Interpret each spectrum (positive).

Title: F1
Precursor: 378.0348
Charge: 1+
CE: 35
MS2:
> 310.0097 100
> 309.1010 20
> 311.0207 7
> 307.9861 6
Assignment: Reads as inorganic or metal-containing ion. A better scan would help confirm this. tR 1040 s.

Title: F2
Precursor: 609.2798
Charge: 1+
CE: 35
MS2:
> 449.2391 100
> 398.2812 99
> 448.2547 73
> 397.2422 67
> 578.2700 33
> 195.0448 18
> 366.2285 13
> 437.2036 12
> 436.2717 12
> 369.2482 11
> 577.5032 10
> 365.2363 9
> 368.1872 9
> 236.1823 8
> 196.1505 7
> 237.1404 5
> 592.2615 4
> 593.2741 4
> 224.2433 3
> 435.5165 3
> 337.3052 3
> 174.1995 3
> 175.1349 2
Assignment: Best ion formula, uncertain: C33H41N2O9+. A better scan would help confirm this. tR 1031 s.

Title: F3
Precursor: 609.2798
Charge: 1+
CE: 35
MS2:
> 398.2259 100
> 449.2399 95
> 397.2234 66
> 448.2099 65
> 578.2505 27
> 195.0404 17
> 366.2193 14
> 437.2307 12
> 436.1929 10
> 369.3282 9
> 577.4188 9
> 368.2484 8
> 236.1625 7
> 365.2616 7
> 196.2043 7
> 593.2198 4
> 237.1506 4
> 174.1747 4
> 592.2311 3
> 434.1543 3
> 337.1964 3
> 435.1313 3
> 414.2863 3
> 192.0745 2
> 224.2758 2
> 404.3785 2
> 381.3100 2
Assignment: Best ion formula, uncertain: C33H41N2O9+. A better scan would help confirm this. tR 1027 s.
Peak formulas, by exact mass: 448.2099 = C27H30NO5+ | 436.1929 = C22H30NO8+ | 397.2234 = C21H33O7+ | 196.2043 = C13H26N+ | 195.0404 = C8H7N2O4+

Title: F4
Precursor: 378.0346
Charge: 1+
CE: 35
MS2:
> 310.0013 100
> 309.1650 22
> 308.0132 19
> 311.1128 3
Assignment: Reads as inorganic or metal-containing ion. A better scan would help confirm this. tR 1030 s.

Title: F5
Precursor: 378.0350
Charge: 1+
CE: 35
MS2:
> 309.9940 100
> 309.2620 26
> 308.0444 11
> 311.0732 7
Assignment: Reads as inorganic or metal-containing ion. A better scan would help confirm this. tR 1046 s.

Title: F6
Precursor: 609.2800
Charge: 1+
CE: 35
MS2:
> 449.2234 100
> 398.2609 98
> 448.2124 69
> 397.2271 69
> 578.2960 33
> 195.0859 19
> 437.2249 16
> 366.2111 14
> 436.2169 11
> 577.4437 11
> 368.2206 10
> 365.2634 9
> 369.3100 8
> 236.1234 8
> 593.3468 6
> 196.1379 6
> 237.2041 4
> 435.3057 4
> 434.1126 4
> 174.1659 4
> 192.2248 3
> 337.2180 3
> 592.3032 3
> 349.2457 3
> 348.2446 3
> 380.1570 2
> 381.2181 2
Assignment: [M+H]+ of C33H40N2O9; best candidate, uncertain: Reserpine, COC(=O)C1C2CC3c4[nH]c5cc(OC)ccc5c4CCN3CC2CC(OC(=O)c2cc(OC)c(OC)c(OC)c2)C1OC. A better scan would help confirm this. tR 1029 s.
Candidates for C33H40N2O9 [M+H]+, with the chance of each: Reserpine, COC(=O)C1C2CC3c4[nH]c5cc(OC)ccc5c4CCN3CC2CC(OC(=O)c2cc(OC)c(OC)c(OC)c2)C1OC 58% | Methoserpidine, COC(=O)C1C2CC3c4[nH]c5ccc(OC)cc5c4CCN3CC2CC(OC(=O)c2cc(OC)c(OC)c(OC)c2)C1OC 14% | something else 28%
Peak formulas, by exact mass: 449.2234 = C30H29N2O2+ | 448.2124 = C27H30NO5+ | 437.2249 = C22H33N2O7+ | 397.2271 = C27H29N2O+ | 368.2206 = C23H30NO3+ | 366.2111 = C16H32NO8+ | 195.0859 = C7H15O6+

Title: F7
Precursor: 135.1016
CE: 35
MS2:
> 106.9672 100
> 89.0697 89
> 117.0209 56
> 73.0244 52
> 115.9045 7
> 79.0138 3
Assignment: Best ion formula, uncertain: C6H15O3+. Some main peaks are unassigned, so the spectrum may be mixed. tR 1037 s.

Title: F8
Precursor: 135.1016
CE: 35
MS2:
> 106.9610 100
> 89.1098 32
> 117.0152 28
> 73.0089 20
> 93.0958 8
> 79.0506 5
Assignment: Best ion formula, uncertain: C6H15O3+. Some main peaks are unassigned, so the spectrum may be mixed. tR 1039 s.

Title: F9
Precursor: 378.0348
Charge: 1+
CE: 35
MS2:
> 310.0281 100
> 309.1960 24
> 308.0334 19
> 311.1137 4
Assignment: Reads as inorganic or metal-containing ion. A better scan would help confirm this. tR 1034 s.

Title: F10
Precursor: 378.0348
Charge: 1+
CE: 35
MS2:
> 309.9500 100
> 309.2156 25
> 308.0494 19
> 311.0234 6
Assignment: Reads as inorganic or metal-containing ion. A better scan would help confirm this. tR 1032 s.

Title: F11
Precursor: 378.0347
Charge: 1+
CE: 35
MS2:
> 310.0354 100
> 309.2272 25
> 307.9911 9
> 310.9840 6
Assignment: Reads as inorganic or metal-containing ion. A better scan would help confirm this. tR 1028 s.

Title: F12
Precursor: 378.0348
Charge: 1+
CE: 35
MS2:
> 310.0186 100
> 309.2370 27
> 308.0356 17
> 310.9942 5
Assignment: Reads as inorganic or metal-containing ion. A better scan would help confirm this. tR 1036 s.

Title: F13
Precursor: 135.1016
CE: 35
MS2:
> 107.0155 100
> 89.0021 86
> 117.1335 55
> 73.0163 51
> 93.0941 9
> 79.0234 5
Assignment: Best ion formula, uncertain: C6H15O3+. Some main peaks are unassigned, so the spectrum may be mixed. tR 1033 s.

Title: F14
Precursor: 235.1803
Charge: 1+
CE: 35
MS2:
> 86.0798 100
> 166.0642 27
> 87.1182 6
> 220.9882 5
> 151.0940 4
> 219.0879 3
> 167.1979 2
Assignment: Best ion formula, uncertain: C14H23N2O+. Some main peaks are unassigned, so the spectrum may be mixed. tR 1042 s.

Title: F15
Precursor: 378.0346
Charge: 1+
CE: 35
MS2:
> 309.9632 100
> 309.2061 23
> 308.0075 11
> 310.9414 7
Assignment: Reads as inorganic or metal-containing ion. A better scan would help confirm this. tR 1050 s.

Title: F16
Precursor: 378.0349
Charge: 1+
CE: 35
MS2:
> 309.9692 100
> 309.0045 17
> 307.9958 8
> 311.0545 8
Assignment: Reads as inorganic or metal-containing ion. A better scan would help confirm this. tR 1038 s.

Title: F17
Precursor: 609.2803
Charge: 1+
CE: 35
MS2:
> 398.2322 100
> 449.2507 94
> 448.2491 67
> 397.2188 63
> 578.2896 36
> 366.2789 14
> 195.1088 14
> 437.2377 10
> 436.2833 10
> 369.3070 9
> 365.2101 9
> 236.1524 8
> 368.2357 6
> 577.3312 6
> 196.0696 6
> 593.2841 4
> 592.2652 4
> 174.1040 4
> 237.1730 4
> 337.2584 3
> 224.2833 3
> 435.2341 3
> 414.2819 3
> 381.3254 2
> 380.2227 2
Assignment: [M+H]+ of C33H40N2O9; best candidate, uncertain: Reserpine, COC(=O)C1C2CC3c4[nH]c5cc(OC)ccc5c4CCN3CC2CC(OC(=O)c2cc(OC)c(OC)c(OC)c2)C1OC. tR 1046 s.
Peak formulas, by exact mass: 448.2491 = C28H34NO4+ | 436.2833 = C28H38NO3+ | 398.2322 = C24H32NO4+ | 368.2357 = C27H30N+ | 366.2789 = C25H36NO+

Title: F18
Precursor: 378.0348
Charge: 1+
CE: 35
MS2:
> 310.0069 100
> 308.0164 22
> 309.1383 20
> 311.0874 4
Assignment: Reads as inorganic or metal-containing ion. A better scan would help confirm this. tR 1042 s.

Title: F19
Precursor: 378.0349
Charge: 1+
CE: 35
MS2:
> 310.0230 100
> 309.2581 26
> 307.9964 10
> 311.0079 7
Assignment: Reads as inorganic or metal-containing ion. A better scan would help confirm this. tR 1048 s.

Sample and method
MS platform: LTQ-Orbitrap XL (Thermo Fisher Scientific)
Sample metadata: a blank or control run
Title: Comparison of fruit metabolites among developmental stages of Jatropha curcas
